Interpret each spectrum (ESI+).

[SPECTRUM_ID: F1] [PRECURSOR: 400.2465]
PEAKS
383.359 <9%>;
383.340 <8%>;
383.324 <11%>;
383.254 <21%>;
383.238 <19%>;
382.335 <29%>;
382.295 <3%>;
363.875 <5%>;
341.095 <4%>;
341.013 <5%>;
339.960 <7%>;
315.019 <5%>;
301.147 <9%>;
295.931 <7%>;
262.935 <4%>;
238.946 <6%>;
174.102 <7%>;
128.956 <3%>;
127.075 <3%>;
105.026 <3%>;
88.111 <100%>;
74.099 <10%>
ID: By mass alone: 174.102 C10H12N3+, 88.111 C5H14N+. No formula scored well. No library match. Elutes at 11.6 min.

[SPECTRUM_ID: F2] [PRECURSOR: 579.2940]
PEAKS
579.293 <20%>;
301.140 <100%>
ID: Ion formula probably C32H44NaO8+. This scan alone may not settle the call. Elutes at 11.0 min.
Annotated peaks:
m/z 579.293 C32H44NaO8+ precursor
m/z 301.140 C16H22NaO4+

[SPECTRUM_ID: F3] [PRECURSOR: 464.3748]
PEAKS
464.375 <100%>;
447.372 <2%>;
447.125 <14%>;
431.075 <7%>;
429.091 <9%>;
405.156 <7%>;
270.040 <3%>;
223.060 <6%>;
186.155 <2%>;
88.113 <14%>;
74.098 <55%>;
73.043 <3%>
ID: Ion formula probably C28H50NO4+. This scan alone may not settle the call. Elutes at 11.2 min.

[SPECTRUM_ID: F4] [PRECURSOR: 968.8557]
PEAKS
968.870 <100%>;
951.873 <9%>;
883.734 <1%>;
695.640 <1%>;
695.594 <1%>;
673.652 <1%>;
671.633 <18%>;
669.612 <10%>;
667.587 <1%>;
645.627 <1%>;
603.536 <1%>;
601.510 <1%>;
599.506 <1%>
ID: Ion formula probably C60H115NNaO6+. Another ion of the same compound would help confirm this. Elutes at 11.2 min.
Annotated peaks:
m/z 968.870 C60H115NNaO6+ precursor
m/z 669.612 C43H82NaO3+
m/z 603.536 C39H71O4+

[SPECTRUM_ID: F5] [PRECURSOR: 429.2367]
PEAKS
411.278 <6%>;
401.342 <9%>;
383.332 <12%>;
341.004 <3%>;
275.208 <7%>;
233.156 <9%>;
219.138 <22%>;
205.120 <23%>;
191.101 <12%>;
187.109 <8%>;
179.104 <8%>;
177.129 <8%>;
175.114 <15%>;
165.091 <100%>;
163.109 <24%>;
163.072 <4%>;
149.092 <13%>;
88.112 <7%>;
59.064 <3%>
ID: By mass alone: 149.092 C5H13N2O3+, 88.112 C5H14N+. No formula scored well. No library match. Elutes at 8.6 min.

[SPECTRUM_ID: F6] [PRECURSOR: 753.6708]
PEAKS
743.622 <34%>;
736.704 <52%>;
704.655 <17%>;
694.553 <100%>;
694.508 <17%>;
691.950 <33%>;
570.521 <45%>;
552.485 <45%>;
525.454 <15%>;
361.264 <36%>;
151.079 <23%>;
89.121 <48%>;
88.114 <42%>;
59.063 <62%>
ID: The ion is C45H89N2O6+. Another ion of the same compound would help confirm this. Elutes at 9.5 min.

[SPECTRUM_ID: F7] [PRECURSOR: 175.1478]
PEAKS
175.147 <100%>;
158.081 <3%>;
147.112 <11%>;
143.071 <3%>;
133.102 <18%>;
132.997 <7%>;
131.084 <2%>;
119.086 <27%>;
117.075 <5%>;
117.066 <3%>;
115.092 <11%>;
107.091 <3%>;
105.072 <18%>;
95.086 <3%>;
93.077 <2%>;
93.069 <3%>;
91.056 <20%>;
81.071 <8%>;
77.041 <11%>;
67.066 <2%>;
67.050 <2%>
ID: Ion formula probably C13H19+. The call may need more than this one scan. Elutes at 10.7 min.

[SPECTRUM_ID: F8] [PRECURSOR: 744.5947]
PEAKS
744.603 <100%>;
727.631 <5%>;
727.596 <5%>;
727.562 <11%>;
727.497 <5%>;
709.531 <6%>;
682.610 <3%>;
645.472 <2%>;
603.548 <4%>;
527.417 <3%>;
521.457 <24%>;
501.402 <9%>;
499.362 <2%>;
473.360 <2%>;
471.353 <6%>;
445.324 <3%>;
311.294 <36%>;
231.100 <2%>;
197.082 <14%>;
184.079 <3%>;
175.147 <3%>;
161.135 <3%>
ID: Ranked ion formulas (unconfirmed): C42H82NO9+ (69% of fragment height). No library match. Elutes at 8.8 min.

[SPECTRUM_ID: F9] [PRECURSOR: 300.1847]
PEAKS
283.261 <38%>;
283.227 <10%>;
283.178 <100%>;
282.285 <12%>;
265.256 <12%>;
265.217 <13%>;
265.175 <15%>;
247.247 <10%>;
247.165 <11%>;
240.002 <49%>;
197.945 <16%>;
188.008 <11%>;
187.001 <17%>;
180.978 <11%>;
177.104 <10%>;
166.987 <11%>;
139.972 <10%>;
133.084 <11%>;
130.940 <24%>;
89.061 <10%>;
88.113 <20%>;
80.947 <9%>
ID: By mass alone: 88.113 C5H14N+. No formula scored well. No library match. Elutes at 11.9 min.

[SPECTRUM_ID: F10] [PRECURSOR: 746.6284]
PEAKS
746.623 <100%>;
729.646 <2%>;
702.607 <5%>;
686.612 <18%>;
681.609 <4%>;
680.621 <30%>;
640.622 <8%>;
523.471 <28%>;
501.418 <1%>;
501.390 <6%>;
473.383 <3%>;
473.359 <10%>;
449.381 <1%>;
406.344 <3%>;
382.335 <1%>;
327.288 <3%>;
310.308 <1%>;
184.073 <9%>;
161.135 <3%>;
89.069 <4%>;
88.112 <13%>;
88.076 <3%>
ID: By mass alone: 88.112 C5H14N+, 88.076 C4H10NO+. No formula scored well. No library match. Elutes at 9.2 min.

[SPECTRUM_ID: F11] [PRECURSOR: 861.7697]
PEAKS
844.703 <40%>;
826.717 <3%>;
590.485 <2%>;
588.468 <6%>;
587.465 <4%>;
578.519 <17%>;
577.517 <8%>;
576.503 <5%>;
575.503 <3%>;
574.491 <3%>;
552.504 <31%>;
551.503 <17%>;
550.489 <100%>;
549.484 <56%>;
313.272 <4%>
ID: Ion formula probably C54H102NO6+. What was isolated is the M+1 isotope of that ion. Elutes at 9.7 min.

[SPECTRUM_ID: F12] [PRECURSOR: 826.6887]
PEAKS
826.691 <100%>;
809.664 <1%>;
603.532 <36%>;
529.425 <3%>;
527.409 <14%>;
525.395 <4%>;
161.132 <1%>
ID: Ion formula probably C52H92NO6+. Elutes at 9.7 min.
Annotated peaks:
m/z 826.691 C52H92NO6+ precursor
m/z 603.532 C39H71O4+
m/z 529.425 C34H57O4+
m/z 527.409 C34H55O4+
m/z 525.395 C34H53O4+
m/z 161.132 C12H17+

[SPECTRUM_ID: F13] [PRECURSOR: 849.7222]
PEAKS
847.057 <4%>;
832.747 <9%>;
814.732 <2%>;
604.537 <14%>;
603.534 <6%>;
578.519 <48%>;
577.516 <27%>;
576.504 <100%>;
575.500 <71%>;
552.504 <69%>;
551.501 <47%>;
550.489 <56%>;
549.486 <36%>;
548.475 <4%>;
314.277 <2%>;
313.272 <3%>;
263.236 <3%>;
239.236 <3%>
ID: Ion formula probably C52H97O8+. Elutes at 10.4 min.

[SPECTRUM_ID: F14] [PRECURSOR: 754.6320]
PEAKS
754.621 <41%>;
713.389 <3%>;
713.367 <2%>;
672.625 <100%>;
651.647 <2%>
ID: Ranked ion formulas (unconfirmed): C48H84NO5+ (73% of fragment height). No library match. Elutes at 8.9 min.

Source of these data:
This injection: run type: pooled QC; method: reversed-phase LC-MS positive mode QTOF
Dataset: Metabolomics Workbench ST000743 - GNPS - Metabolomics of bariatric weight loss
Keywords: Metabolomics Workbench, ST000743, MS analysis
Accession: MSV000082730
